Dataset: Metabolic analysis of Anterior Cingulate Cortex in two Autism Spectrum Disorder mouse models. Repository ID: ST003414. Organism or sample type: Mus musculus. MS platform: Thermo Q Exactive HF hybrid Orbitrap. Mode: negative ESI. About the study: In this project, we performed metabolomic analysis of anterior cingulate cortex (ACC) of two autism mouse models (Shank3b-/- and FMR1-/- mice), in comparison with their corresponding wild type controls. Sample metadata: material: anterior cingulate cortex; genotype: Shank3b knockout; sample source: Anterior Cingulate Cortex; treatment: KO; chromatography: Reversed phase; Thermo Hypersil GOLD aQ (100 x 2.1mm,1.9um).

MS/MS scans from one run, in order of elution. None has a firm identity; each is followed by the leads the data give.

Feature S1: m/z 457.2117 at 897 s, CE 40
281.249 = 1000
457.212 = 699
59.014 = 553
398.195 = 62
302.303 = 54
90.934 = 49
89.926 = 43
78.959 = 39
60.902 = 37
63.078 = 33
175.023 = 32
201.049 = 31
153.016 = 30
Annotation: No confident formula. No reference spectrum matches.

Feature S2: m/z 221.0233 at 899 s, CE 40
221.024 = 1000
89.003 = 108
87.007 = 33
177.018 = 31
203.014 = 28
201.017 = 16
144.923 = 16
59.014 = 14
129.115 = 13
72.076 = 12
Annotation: Precursor loses H2O to 203.014, HF to 201.017. No confident formula. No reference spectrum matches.

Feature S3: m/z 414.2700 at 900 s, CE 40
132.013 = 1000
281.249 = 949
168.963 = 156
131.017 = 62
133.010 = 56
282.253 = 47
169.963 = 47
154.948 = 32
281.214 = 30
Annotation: Formula candidates: C22H40NO4S- 0.75. If right, neutral C22H41NO4S, [M-H]-. Under C22H40NO4S-: main product ions: 281.249 C18H33O2-, 132.013 C4H6NO2S-, 131.017 C5H7O2S-. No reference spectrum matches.
